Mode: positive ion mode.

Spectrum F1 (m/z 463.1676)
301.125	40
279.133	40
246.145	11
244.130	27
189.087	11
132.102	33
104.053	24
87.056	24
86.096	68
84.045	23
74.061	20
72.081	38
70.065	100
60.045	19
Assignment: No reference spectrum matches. Formula candidates: C26H27N2O4S+ (score 0.18, explains 93%). Small ions: 87.056 C3H7N2O+, 86.096 C5H12N+, 84.045 C4H6NO+, 74.061 C3H8NO+, 72.081 C4H10N+, 70.065 C4H8N+, 60.045 C2H6NO+. Often a marker: 86.096 (leucine or isoleucine immonium), 84.045 (glutamate or glutamine fragment), 70.065 (proline immonium); isomers are possible. Elutes at 1.0 min.

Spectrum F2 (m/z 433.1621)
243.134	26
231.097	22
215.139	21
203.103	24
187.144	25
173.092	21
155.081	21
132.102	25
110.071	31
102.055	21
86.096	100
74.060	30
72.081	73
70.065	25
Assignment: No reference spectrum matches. No formula scored well. Small ions: 102.055 C4H8NO2+, 86.096 C5H12N+, 74.060 C3H8NO+, 72.081 C4H10N+, 70.065 C4H8N+. Often a marker: 86.096 (leucine or isoleucine immonium), 70.065 (proline immonium); isomers are possible. Elutes at 1.5 min.

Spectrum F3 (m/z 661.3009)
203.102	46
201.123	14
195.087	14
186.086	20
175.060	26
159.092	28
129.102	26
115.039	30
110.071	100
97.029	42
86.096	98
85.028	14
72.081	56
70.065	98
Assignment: Tentative composition C26H50N6NaO8S2+. Another ion of the same compound would help confirm this. Elutes at 1.8 min.
Assigned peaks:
201.123 = C9H17N2O3+
186.086 = C7H12N3O3+
159.092 = C10H11N2+
129.102 = C6H13N2O+
115.039 = C5H7O3+
110.071 = C5H8N3+
97.029 = C5H5O2+
86.096 = C5H12N+
85.028 = C4H5O2+
72.081 = C4H10N+
70.065 = C4H8N+

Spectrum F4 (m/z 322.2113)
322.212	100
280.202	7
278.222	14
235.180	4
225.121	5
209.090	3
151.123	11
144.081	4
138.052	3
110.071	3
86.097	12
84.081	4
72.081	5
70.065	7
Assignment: Likely formula C17H27N3O3 ([M+H]+, ion C17H28N3O3+). Elutes at 1.6 min.
Assigned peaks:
322.212 = C17H28N3O3+ (precursor)
280.202 = C15H26N3O2+
278.222 = C16H28N3O+
235.180 = C14H23N2O+
151.123 = C9H15N2+
144.081 = C10H10N+
110.071 = C5H8N3+
86.097 = C5H12N+
84.081 = C5H10N+
72.081 = C4H10N+
70.065 = C4H8N+

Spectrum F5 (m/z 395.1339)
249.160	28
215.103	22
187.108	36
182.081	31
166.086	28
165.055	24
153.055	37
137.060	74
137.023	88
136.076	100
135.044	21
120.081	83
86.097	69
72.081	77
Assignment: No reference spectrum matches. Formula candidates: C20H19N4O5+ (score 0.18, explains 96%). Small ions: 120.081 C8H10N+, 86.097 C5H12N+, 72.081 C4H10N+. Often a marker: 120.081 (phenylalanine immonium), 86.097 (leucine or isoleucine immonium); isomers are possible. Elutes at 1.4 min.

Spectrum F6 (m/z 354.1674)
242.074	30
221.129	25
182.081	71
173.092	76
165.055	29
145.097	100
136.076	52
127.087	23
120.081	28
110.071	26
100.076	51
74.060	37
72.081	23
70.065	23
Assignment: Tentatively Ala-Thr-Tyr, CC(N)C(=O)NC(C(=O)NC(Cc1ccc(O)cc1)C(=O)O)C(C)O or a related isomer (C16H23N3O6, [M+H]+). Elutes at 0.6 min.
Assigned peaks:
221.129 = C12H17N2O2+
182.081 = C9H12NO3+
173.092 = C7H13N2O3+
165.055 = C9H9O3+
145.097 = C6H13N2O2+
136.076 = C8H10NO+
127.087 = C6H11N2O+
120.081 = C8H10N+
110.071 = C5H8N3+
100.076 = C5H10NO+
74.060 = C3H8NO+
72.081 = C4H10N+
70.065 = C4H8N+
Candidates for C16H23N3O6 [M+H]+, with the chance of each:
Thr-Ala-Tyr, CC(NC(=O)C(N)C(C)O)C(=O)NC(Cc1ccc(O)cc1)C(=O)O (0.10)
Ala-Thr-Tyr, CC(N)C(=O)NC(C(=O)NC(Cc1ccc(O)cc1)C(=O)O)C(C)O (0.10)
none of these (0.80)

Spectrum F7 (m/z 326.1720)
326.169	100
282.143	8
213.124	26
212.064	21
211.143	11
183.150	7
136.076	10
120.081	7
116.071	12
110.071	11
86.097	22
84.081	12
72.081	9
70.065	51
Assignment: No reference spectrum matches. Formula candidates: C15H24N3O5+ (score 0.49, explains 85%). Small ions: 120.081 C8H10N+, 116.071 C5H10NO2+, 86.097 C5H12N+, 84.081 C5H10N+, 72.081 C4H10N+, 70.065 C4H8N+. Often a marker: 86.097 (leucine or isoleucine immonium), 84.081 (lysine or pipecolate immonium), 70.065 (proline immonium); isomers are possible. Elutes at 0.7 min.

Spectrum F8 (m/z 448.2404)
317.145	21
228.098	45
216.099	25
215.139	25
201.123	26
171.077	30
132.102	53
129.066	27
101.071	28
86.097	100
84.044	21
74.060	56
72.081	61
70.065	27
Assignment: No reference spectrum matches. No formula scored well. Small ions: 101.071 C4H9N2O+, 86.097 C5H12N+, 84.044 C4H6NO+, 74.060 C3H8NO+, 72.081 C4H10N+, 70.065 C4H8N+. Often a marker: 86.097 (leucine or isoleucine immonium), 84.044 (glutamate or glutamine fragment), 70.065 (proline immonium); isomers are possible. Elutes at 1.0 min.

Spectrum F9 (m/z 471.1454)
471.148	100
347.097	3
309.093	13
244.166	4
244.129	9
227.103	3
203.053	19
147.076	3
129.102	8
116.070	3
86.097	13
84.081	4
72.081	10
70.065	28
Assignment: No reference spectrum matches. Formula candidates: C17H23N6O10+ (score 0.08, explains 100%). Precursor loses C6H10O5 to 309.093. Small ions: 147.076 C5H11N2O3+, 116.070 C5H10NO2+, 86.097 C5H12N+, 84.081 C5H10N+, 72.081 C4H10N+, 70.065 C4H8N+. Often a marker: 86.097 (leucine or isoleucine immonium), 70.065 (proline immonium); isomers are possible. Elutes at 0.7 min.

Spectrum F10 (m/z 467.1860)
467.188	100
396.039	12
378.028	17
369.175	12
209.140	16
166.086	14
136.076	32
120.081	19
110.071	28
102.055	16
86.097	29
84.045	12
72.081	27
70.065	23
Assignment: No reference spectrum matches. No formula scored well. Small ions: 120.081 C8H10N+, 102.055 C4H8NO2+, 86.097 C5H12N+, 84.045 C4H6NO+, 72.081 C4H10N+, 70.065 C4H8N+. Often a marker: 120.081 (phenylalanine immonium), 86.097 (leucine or isoleucine immonium), 84.045 (glutamate or glutamine fragment); isomers are possible. Elutes at 1.6 min.

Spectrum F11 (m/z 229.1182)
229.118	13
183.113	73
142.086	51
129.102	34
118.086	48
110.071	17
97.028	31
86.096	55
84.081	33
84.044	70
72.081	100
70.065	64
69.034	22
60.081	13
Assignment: The ion is C10H17N2O4+. This scan alone may not settle the call. Elutes at 0.4 min.
Assigned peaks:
229.118 = C10H17N2O4+ (precursor)
183.113 = C9H15N2O2+
142.086 = C7H12NO2+
129.102 = C6H13N2O+
118.086 = C5H12NO2+
97.028 = C5H5O2+
86.096 = C5H12N+
84.081 = C5H10N+
84.044 = C4H6NO+
72.081 = C4H10N+
70.065 = C4H8N+
69.034 = C4H5O+
60.081 = C3H10N+

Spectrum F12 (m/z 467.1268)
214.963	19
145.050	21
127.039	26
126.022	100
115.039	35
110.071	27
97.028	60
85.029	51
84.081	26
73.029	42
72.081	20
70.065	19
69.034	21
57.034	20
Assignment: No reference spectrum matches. No formula scored well. Small ions: 115.039 C5H7O3+, 85.029 C4H5O2+, 84.081 C5H10N+, 73.029 C3H5O2+, 72.081 C4H10N+, 70.065 C4H8N+, 57.034 C3H5O+. Often a marker: 84.081 (lysine or pipecolate immonium), 70.065 (proline immonium); isomers are possible. Elutes at 0.3 min.

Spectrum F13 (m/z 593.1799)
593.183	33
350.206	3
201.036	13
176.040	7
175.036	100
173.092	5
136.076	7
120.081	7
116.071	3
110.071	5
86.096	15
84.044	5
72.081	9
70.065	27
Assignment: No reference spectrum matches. Formula candidates: C21H34N2NaO16+ (score 0.12, explains 94%). Small ions: 120.081 C8H10N+, 86.096 C5H12N+, 84.044 C4H6NO+, 72.081 C4H10N+, 70.065 C4H8N+. Often a marker: 86.096 (leucine or isoleucine immonium), 70.065 (proline immonium); isomers are possible. Elutes at 1.8 min.

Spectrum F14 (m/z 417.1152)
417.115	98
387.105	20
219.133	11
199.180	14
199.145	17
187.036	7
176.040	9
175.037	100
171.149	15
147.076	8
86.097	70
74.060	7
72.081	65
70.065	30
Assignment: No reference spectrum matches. No formula scored well. Precursor loses CH2O to 387.105. Small ions: 147.076 C5H11N2O3+, 86.097 C5H12N+, 74.060 C3H8NO+, 72.081 C4H10N+, 70.065 C4H8N+. Often a marker: 86.097 (leucine or isoleucine immonium), 70.065 (proline immonium); isomers are possible. Elutes at 1.3 min.

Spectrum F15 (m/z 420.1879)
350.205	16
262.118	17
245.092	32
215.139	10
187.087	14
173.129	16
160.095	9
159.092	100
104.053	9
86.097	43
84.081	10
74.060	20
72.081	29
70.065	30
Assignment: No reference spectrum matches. Formula candidates: C19H26N5O6+ (score 0.08, explains 92%). Small ions: 159.092 C10H11N2+, 86.097 C5H12N+, 84.081 C5H10N+, 74.060 C3H8NO+, 72.081 C4H10N+, 70.065 C4H8N+. Often a marker: 159.092 (tryptophan immonium), 86.097 (leucine or isoleucine immonium), 70.065 (proline immonium); isomers are possible. Elutes at 1.7 min.

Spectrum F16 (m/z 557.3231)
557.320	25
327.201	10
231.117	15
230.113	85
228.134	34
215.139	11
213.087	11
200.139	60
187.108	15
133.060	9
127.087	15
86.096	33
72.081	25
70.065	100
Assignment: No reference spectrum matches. No formula scored well. Small ions: 86.096 C5H12N+, 72.081 C4H10N+, 70.065 C4H8N+. Often a marker: 86.096 (leucine or isoleucine immonium), 70.065 (proline immonium); isomers are possible. Elutes at 1.8 min.

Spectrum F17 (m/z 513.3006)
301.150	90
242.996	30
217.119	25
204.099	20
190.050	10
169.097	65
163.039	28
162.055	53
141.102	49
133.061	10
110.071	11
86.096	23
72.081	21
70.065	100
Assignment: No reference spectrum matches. No formula scored well. Small ions: 86.096 C5H12N+, 72.081 C4H10N+, 70.065 C4H8N+. Often a marker: 86.096 (leucine or isoleucine immonium), 70.065 (proline immonium); isomers are possible. Elutes at 1.3 min.

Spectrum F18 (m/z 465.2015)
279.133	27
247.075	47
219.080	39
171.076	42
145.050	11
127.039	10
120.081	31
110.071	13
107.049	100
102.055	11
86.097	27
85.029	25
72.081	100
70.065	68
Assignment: Likely formula C18H32N4O8S ([M+H]+, ion C18H33N4O8S+). Elutes at 1.2 min.
Assigned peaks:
279.133 = C14H19N2O4+
171.076 = C7H11N2O3+
127.039 = C6H7O3+
120.081 = C8H10N+
110.071 = C5H8N3+
107.049 = C7H7O+
102.055 = C4H8NO2+
86.097 = C5H12N+
85.029 = C4H5O2+
72.081 = C4H10N+
70.065 = C4H8N+
Candidates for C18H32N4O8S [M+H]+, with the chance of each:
CSCCC(NC(=O)C(N)CC(=O)O)C(=O)NC(C(=O)NC(C(=O)O)C(C)O)C(C)C (in silico) (0.15)
none of these (0.85)

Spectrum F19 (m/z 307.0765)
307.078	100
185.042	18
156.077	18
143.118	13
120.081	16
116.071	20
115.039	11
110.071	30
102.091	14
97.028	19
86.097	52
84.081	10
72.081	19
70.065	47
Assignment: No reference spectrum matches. No formula scored well. Small ions: 120.081 C8H10N+, 116.071 C5H10NO2+, 115.039 C5H7O3+, 86.097 C5H12N+, 84.081 C5H10N+, 72.081 C4H10N+, 70.065 C4H8N+. Often a marker: 120.081 (phenylalanine immonium), 86.097 (leucine or isoleucine immonium), 84.081 (lysine or pipecolate immonium); isomers are possible. Elutes at 1.4 min.

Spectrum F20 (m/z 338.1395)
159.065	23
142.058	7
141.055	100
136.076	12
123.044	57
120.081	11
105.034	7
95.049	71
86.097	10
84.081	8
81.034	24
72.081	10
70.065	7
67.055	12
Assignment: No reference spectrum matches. Formula candidates: C20H20NO4+ (score 0.36, explains 90%); C17H24NO4S+ (score 0.08, explains 93%). Small ions: 120.081 C8H10N+, 86.097 C5H12N+, 84.081 C5H10N+, 72.081 C4H10N+, 70.065 C4H8N+, 67.055 C5H7+. Elutes at 0.5 min.

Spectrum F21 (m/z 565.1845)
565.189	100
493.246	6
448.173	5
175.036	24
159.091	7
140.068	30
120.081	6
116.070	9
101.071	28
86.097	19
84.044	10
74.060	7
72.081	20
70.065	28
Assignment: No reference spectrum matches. No formula scored well. Small ions: 159.091 C10H11N2+, 120.081 C8H10N+, 116.070 C5H10NO2+, 101.071 C4H9N2O+, 86.097 C5H12N+, 84.044 C4H6NO+, 74.060 C3H8NO+, 72.081 C4H10N+, 70.065 C4H8N+. Often a marker: 159.091 (tryptophan immonium), 120.081 (phenylalanine immonium), 86.097 (leucine or isoleucine immonium); isomers are possible. Elutes at 1.5 min.

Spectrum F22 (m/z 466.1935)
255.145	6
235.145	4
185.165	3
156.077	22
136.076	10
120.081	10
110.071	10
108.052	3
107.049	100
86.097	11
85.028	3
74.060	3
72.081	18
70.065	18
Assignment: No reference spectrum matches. No formula scored well. Small ions: 120.081 C8H10N+, 86.097 C5H12N+, 72.081 C4H10N+, 70.065 C4H8N+. Often a marker: 70.065 (proline immonium); isomers are possible. Elutes at 0.9 min.

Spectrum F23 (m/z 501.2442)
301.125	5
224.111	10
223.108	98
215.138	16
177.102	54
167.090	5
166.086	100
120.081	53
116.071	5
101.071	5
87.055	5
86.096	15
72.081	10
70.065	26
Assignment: Tentative composition C24H33N6O6+. Elutes at 1.0 min.
Assigned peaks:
301.125 = C10H17N6O5+
223.108 = C11H15N2O3+
215.138 = C10H19N2O3+
177.102 = C10H13N2O+
166.086 = C9H12NO2+
120.081 = C8H10N+
116.071 = C5H10NO2+
101.071 = C4H9N2O+
87.055 = C3H7N2O+
86.096 = C5H12N+
72.081 = C4H10N+
70.065 = C4H8N+

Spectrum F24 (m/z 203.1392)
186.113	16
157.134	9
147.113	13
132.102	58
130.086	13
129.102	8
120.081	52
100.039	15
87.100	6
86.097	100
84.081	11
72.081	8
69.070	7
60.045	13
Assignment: Likely formula C9H18N2O3 ([M+H]+, ion C9H19N2O3+). Elutes at 0.8 min.
Assigned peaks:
186.113 = C9H16NO3+
157.134 = C8H17N2O+
147.113 = C6H15N2O2+
132.102 = C6H14NO2+
130.086 = C6H12NO2+
129.102 = C6H13N2O+
120.081 = C8H10N+
100.039 = C4H6NO2+
86.097 = C5H12N+
84.081 = C5H10N+
72.081 = C4H10N+
69.070 = C5H9+
60.045 = C2H6NO+
Candidates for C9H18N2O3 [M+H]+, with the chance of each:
2-(3-aminopropanoylamino)-3-methylpentanoic acid, CCC(C)C(NC(=O)CCN)C(=O)O (0.10)
none of these (0.90)

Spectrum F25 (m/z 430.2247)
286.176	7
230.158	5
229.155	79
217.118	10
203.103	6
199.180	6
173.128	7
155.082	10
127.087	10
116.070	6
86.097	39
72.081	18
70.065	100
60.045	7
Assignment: Likely formula C18H31N5O7 ([M+H]+, ion C18H32N5O7+). Elutes at 1.6 min.
Assigned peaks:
286.176 = C13H24N3O4+
229.155 = C11H21N2O3+
217.118 = C9H17N2O4+
203.103 = C8H15N2O4+
199.180 = C11H23N2O+
173.128 = C8H17N2O2+
155.082 = C7H11N2O2+
127.087 = C6H11N2O+
116.070 = C5H10NO2+
86.097 = C5H12N+
72.081 = C4H10N+
70.065 = C4H8N+
60.045 = C2H6NO+

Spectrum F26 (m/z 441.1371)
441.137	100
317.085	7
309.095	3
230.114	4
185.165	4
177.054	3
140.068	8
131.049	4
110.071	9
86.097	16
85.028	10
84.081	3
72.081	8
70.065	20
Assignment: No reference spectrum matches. No formula scored well. Precursor loses C5H8O4 to 309.095. Small ions: 86.097 C5H12N+, 85.028 C4H5O2+, 84.081 C5H10N+, 72.081 C4H10N+, 70.065 C4H8N+. Often a marker: 86.097 (leucine or isoleucine immonium), 84.081 (lysine or pipecolate immonium), 70.065 (proline immonium); isomers are possible. Elutes at 1.4 min.

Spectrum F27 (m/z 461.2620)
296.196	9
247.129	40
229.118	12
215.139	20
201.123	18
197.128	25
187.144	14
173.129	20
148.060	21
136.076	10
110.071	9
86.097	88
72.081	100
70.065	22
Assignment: Likely formula C20H36N4O8 ([M+H]+, ion C20H37N4O8+). This scan alone may not settle the call. Elutes at 1.7 min.
Assigned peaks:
296.196 = C15H26N3O3+
247.129 = C10H19N2O5+
229.118 = C10H17N2O4+
215.139 = C10H19N2O3+
201.123 = C9H17N2O3+
197.128 = C10H17N2O2+
187.144 = C9H19N2O2+
173.129 = C8H17N2O2+
148.060 = C5H10NO4+
136.076 = C8H10NO+
110.071 = C5H8N3+
86.097 = C5H12N+
72.081 = C4H10N+
70.065 = C4H8N+

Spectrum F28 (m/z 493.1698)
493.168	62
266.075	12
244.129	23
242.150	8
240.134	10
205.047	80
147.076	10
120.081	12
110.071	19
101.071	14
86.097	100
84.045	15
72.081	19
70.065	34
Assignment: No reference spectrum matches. No formula scored well. Small ions: 120.081 C8H10N+, 101.071 C4H9N2O+, 86.097 C5H12N+, 84.045 C4H6NO+, 72.081 C4H10N+, 70.065 C4H8N+. Often a marker: 86.097 (leucine or isoleucine immonium), 84.045 (glutamate or glutamine fragment), 70.065 (proline immonium); isomers are possible. Elutes at 1.7 min.

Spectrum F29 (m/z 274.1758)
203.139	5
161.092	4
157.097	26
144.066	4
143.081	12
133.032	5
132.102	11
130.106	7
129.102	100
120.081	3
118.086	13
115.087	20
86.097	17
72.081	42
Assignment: Tentatively Gly-Val-Val, CC(C)C(NC(=O)C(NC(=O)CN)C(C)C)C(=O)O or a related isomer (C12H23N3O4, [M+H]+). Elutes at 0.9 min.
Assigned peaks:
203.139 = C9H19N2O3+
157.097 = C7H13N2O2+
143.081 = C6H11N2O2+
132.102 = C6H14NO2+
129.102 = C6H13N2O+
118.086 = C5H12NO2+
115.087 = C5H11N2O+
86.097 = C5H12N+
72.081 = C4H10N+
Candidates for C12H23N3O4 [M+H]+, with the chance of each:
Gly-Val-Val, CC(C)C(NC(=O)C(NC(=O)CN)C(C)C)C(=O)O (0.56)
none of these (0.44)

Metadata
Species: Mus musculus
Mass spectrometer: Q Exactive
Sample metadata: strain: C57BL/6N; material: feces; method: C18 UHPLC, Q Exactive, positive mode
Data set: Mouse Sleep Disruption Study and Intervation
